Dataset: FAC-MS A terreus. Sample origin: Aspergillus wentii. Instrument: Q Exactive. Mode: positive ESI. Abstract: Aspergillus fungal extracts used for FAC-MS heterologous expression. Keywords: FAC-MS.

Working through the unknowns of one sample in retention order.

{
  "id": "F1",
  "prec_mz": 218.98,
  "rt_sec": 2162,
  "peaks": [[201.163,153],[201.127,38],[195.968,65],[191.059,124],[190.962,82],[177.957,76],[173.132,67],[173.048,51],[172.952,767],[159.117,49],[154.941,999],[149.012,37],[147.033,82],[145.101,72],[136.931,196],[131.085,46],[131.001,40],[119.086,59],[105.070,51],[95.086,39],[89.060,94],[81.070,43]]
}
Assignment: Formula: undetermined. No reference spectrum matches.

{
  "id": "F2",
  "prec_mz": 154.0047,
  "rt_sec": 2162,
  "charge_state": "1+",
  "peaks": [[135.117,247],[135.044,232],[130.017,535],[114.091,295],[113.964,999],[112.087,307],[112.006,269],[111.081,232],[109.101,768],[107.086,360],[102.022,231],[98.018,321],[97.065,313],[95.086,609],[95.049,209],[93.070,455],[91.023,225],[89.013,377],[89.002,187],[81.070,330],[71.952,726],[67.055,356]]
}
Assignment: Formula: undetermined. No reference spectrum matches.

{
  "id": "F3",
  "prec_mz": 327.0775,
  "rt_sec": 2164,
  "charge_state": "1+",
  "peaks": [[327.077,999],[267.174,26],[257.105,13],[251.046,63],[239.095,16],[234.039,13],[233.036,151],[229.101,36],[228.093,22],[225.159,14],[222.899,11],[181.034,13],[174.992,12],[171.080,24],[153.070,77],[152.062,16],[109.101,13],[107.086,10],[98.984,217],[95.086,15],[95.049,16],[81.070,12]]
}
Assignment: Low-mass fragments fit 171.080 C12H11O+, 95.086 C7H11+, 95.049 C6H7O+. Formula: undetermined. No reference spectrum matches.

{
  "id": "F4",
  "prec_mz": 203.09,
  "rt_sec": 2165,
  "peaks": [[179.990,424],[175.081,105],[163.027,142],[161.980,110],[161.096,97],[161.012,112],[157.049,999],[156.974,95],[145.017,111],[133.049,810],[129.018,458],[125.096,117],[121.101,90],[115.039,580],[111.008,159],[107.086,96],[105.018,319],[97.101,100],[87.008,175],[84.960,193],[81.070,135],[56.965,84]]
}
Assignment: Low-mass fragments fit 157.049 C7H9O4+, 133.049 C5H9O4+, 115.039 C5H7O3+. Formula: undetermined. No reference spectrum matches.

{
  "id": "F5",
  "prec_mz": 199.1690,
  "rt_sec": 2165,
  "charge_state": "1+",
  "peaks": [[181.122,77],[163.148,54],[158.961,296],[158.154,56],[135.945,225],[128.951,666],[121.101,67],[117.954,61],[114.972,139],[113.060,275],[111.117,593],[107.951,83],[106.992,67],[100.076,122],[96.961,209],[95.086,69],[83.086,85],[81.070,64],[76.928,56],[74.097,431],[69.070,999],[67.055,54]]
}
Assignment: Low-mass fragments fit 113.060 C6H9O2+, 111.117 C8H15+, 95.086 C7H11+. Formula: undetermined. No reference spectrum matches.

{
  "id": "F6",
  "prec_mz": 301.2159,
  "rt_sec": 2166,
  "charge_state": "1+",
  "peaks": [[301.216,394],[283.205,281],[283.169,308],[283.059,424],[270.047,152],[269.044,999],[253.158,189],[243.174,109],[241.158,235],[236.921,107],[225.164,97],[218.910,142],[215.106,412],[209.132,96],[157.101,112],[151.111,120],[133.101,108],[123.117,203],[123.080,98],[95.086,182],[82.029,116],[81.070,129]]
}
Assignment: Low-mass fragments fit 151.111 C10H15O+, 123.117 C9H15+, 95.086 C7H11+. Formula: undetermined. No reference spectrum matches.

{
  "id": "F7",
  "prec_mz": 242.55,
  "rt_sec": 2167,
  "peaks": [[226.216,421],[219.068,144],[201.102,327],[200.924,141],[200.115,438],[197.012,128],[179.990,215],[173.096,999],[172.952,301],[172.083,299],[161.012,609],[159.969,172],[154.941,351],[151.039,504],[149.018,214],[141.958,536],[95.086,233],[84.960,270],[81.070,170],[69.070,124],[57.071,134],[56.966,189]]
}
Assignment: Formula: undetermined. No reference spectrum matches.

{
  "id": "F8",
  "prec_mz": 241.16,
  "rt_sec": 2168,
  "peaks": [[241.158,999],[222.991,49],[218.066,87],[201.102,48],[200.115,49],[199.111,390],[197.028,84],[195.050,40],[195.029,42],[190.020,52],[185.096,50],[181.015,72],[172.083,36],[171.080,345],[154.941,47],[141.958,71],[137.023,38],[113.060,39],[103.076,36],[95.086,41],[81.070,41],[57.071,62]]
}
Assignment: Formula: undetermined. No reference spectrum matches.

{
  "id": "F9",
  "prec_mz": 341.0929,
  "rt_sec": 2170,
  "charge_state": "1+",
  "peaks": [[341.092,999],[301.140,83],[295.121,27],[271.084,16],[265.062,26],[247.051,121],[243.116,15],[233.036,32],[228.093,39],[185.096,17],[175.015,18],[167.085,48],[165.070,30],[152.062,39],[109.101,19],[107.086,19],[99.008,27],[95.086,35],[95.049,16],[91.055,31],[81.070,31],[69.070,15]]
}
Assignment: Low-mass fragments fit 99.008 C4H3O3+, 95.086 C7H11+, 91.055 C7H7+. Formula: undetermined. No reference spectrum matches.

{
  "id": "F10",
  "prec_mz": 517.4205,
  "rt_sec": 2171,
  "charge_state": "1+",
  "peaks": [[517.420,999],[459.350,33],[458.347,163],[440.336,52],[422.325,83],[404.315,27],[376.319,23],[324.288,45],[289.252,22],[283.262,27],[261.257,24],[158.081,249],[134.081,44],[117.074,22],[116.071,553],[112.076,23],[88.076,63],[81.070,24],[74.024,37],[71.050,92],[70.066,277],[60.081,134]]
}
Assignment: Low-mass fragments fit 158.081 C7H12NO3+, 116.071 C5H10NO2+, 88.076 C4H10NO+. Formula: undetermined. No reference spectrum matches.

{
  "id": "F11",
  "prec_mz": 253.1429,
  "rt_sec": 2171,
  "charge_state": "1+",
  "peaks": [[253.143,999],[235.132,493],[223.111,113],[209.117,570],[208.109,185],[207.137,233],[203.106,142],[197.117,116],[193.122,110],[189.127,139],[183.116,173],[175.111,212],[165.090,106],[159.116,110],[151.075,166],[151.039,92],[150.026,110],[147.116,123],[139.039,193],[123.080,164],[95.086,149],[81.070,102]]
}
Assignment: Low-mass fragments fit 139.039 C7H7O3+, 123.080 C8H11O+, 95.086 C7H11+. Formula: undetermined. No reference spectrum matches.

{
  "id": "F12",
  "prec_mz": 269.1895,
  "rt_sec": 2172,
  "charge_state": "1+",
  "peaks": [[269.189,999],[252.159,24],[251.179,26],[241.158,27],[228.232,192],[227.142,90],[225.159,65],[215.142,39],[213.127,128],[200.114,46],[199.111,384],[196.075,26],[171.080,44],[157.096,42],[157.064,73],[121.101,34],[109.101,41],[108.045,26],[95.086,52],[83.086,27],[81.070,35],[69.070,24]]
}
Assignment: Low-mass fragments fit 109.101 C8H13+, 95.086 C7H11+. Formula: undetermined. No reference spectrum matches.

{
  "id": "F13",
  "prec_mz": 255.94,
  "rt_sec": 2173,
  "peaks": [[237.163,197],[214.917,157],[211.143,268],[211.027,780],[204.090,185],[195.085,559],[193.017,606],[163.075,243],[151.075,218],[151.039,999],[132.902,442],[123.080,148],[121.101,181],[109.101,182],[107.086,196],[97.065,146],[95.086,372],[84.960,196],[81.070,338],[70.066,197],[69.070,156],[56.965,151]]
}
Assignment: Formula: undetermined. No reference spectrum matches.

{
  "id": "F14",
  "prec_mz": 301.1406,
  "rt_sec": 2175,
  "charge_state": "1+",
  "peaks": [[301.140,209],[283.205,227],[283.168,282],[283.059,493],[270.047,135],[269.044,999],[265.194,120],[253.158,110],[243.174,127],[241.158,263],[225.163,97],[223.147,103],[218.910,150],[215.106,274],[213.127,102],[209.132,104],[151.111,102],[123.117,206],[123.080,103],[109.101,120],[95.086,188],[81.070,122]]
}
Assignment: Low-mass fragments fit 123.117 C9H15+, 109.101 C8H13+, 95.086 C7H11+. Formula: undetermined. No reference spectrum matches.

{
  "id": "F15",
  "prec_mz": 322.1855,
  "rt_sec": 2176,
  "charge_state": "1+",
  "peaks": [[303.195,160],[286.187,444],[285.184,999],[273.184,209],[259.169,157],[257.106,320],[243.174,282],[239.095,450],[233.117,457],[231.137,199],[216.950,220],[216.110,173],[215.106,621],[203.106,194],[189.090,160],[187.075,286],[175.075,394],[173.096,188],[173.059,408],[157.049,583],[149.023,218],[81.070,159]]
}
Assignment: Formula: undetermined. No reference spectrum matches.

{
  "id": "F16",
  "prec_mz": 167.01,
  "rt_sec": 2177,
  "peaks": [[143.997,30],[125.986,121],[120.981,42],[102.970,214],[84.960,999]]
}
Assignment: Probably not a sample metabolite as such: calcium adduct ion, CaC3H8N2O2Na+. (p = 0.86)

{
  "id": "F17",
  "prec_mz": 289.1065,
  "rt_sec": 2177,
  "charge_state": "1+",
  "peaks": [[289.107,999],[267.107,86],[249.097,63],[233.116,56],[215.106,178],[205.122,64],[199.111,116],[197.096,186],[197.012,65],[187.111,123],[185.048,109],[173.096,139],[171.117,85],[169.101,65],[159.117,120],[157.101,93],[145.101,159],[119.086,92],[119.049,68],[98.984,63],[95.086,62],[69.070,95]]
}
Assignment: Low-mass fragments fit 159.117 C12H15+, 157.101 C12H13+, 145.101 C11H13+. Formula: undetermined. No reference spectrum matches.

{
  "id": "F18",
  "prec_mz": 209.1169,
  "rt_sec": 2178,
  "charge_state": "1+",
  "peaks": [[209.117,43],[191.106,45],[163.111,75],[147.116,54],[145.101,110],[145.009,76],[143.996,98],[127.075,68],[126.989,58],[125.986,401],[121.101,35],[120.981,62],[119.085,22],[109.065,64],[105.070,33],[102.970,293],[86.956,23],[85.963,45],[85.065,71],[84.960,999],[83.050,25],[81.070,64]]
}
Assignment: Low-mass fragments fit 163.111 C11H15O+, 145.101 C11H13+, 85.065 C5H9O+. Formula: undetermined. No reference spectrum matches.

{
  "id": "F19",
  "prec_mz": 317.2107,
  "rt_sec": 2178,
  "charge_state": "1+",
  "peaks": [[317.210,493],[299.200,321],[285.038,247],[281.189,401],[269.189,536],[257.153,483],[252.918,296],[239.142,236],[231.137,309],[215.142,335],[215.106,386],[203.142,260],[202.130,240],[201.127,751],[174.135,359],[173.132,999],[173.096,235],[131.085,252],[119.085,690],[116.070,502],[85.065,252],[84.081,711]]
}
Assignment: Low-mass fragments fit 173.132 C13H17+, 119.085 C9H11+, 84.081 C5H10N+. Formula: undetermined. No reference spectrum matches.

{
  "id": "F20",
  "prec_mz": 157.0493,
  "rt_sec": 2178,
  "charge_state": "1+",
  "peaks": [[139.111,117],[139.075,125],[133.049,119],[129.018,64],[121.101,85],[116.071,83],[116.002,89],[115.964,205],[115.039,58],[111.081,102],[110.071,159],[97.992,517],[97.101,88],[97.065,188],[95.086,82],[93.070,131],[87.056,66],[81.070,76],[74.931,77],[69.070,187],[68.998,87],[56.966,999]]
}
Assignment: Low-mass fragments fit 129.018 C5H5O4+, 115.039 C5H7O3+, 97.065 C6H9O+. Formula: undetermined. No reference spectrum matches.

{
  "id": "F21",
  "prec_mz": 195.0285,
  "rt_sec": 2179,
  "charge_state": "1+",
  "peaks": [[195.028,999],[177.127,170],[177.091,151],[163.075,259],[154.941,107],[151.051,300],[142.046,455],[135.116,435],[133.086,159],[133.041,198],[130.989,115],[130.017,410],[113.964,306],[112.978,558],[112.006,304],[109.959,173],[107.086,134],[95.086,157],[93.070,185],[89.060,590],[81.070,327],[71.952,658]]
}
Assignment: Formula: undetermined. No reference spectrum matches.

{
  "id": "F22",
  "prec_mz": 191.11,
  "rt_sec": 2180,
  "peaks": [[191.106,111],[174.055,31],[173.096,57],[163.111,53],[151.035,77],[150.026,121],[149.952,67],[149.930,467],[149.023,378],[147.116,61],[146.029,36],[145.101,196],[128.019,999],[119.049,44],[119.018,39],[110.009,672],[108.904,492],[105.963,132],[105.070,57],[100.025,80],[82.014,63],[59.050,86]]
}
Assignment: Formula: undetermined. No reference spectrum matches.
